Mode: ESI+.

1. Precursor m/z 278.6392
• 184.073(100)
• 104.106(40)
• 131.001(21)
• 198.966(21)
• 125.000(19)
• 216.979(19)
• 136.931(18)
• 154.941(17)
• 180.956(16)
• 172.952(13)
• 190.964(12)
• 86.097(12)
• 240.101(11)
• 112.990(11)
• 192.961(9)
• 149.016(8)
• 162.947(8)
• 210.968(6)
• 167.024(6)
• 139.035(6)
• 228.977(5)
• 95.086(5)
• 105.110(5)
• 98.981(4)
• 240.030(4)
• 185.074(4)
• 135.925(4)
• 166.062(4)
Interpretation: No confident match or formula. Elutes at 391 s.

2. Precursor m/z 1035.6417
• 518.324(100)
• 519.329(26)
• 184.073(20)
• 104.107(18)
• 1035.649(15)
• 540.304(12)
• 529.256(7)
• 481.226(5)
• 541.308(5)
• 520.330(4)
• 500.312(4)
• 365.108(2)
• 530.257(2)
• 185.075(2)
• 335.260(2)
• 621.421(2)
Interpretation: Best ion formula, uncertain: C52H97N2O14P2+. Class: Glycerophospholipids. Confidence 0.76. Elutes at 393 s.
Assigned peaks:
  104.107 C5H14NO+
  184.073 C5H15NO4P+
  1035.649 C52H97N2O14P2+ precursor

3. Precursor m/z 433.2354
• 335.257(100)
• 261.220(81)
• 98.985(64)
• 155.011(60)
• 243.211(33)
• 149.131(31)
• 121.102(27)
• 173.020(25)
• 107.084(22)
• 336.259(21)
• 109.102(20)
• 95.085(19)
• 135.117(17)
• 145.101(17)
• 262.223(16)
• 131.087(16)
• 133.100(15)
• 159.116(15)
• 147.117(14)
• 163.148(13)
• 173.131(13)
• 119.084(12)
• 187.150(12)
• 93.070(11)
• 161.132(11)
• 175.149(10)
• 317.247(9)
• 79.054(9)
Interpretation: Ion C21H38O7P+, likely [M+H]+ of C21H37O7P; structure open. Class: Glycerophospholipids. Confidence 0.88. Elutes at 407 s.
Assigned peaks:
  79.054 C6H7+
  93.070 C7H9+
  95.085 C7H11+
  98.985 H4O4P+
  109.102 C8H13+
  119.084 C9H11+
  135.117 C10H15+
  145.101 C11H13+
  147.117 C11H15+
  149.131 C11H17+
  159.116 C12H15+
  161.132 C12H17+
  163.148 C12H19+
  173.020 C3H10O6P+
  173.131 C13H17+
  243.211 C18H27+
  261.220 C18H29O+
  335.257 C21H35O3+

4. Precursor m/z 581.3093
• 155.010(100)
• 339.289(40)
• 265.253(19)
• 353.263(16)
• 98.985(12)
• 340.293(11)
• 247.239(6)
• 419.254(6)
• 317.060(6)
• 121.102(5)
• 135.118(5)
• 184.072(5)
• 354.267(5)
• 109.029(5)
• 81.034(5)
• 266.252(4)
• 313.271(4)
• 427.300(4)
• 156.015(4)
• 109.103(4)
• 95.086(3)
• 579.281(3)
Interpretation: A weak lead: LPI 18:1, C27H51O12P, [M+H-H2O]+. Confidence 0.53. Elutes at 417 s.
Assigned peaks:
  98.985 H4O4P+
  121.102 C9H13+
  155.010 C3H8O5P+
  313.271 C19H37O3+
  339.289 C21H39O3+
  419.254 C21H40O6P+

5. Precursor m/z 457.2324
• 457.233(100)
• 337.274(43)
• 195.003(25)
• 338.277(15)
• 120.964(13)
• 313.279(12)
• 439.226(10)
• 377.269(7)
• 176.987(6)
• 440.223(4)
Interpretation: Composition C21H39NaO7P+; not identified further. This ion alone may not settle the call. Elutes at 428 s.

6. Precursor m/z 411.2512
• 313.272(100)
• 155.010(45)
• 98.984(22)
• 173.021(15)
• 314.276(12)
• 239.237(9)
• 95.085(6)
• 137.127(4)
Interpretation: Probably LPA 16:0, C19H39O7P, as [M+H]+. Confidence 0.78. Elutes at 445 s.
Assigned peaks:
  95.085 C7H11+
  98.984 H4O4P+
  155.010 C3H8O5P+
  173.021 C3H10O6P+
  239.237 C16H31O+
  313.272 C19H37O3+

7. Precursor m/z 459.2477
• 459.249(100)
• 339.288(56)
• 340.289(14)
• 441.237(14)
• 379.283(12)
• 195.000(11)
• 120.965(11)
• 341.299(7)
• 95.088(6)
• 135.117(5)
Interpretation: Composition C21H41NaO7P+; not identified further. This ion alone may not settle the call. Elutes at 456 s.

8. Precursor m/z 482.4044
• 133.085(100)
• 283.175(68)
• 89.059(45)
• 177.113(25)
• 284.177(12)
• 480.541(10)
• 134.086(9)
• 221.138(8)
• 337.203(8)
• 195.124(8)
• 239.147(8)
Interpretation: Ion C25H56NO7+, likely [M+NH4]+ of C25H52O7; structure open. Class: Organooxygen compounds. Confidence 0.88. Elutes at 488 s.
Assigned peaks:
  239.147 C10H23O6+
  283.175 C12H27O7+
Candidates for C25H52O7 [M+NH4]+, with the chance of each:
  24% CCCCCCCCCCCCCOCCOCCOCCOCCOCCOCCO
  8% CCCCCCCCCCCC(C)OCCOCCOCCOCCOCCOCCO (in silico)
  68% none of these

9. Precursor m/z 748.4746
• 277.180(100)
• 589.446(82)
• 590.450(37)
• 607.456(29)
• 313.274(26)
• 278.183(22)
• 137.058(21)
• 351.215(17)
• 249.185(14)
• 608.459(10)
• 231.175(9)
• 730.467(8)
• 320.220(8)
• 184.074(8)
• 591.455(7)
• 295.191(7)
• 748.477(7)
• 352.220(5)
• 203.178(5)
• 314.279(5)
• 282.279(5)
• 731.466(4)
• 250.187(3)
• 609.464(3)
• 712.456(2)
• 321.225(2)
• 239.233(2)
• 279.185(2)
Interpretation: Best ion formula, uncertain: C38H71NO11P+. Confidence 0.59. Elutes at 501 s.
Assigned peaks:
  137.058 C8H9O2+
  203.178 C15H23+
  249.185 C16H25O2+
  277.180 C17H25O3+
  282.279 C18H36NO+
  295.191 C17H27O4+
  313.274 C19H37O3+
  320.220 C19H30NO3+
  351.215 C20H31O5+
  589.446 C36H61O6+
  607.456 C36H63O7+
  748.477 C38H71NO11P+ precursor

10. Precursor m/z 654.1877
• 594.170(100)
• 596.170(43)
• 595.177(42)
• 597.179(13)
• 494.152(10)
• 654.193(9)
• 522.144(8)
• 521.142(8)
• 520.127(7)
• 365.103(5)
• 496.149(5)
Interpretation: Candidate ion formulas, none certain: C33H33N3NaO8S+ (score 0.19, explains 100%). Elutes at 538 s.

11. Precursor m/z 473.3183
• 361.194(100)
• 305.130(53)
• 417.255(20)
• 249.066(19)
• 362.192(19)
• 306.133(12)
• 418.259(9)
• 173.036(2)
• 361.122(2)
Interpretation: Ion C29H46O3P+, likely [M+H]+ of C29H45O3P; structure open. Elutes at 587 s.

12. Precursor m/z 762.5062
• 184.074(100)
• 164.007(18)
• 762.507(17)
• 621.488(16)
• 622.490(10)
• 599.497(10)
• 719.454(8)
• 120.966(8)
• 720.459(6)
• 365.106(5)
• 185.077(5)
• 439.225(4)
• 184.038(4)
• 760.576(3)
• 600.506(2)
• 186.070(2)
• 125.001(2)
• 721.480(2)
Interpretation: Best ion formula, uncertain: C41H74NNaO8P+. Class: Glycerophospholipids. Confidence 0.64. Elutes at 667 s.
Assigned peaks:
  164.007 C2H8NNaO4P+
  184.038 C11H6NO2+
  439.225 C23H36O6P+
  599.497 C37H68NaO4+
  621.488 C37H68NO4P+•
  622.490 C35H70NNaO4P+
  762.507 C41H74NNaO8P+ precursor

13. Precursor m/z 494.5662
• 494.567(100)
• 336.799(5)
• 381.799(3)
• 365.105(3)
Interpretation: Best ion formula, uncertain: C34H72N+. Elutes at 677 s.

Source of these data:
Source given for the study: food metagenome
Mass spectrometer: maXis
Preparation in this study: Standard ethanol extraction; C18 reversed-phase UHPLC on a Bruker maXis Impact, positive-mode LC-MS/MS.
Study design: Untargeted metabolomics of diverse complex food samples, including condiments, sauces, spices and sweeteners, extracted with ethanol. The study is a survey of food chemistry with no designed group comparison.
Extract: ethanol
Material: Strawberry jam
Method: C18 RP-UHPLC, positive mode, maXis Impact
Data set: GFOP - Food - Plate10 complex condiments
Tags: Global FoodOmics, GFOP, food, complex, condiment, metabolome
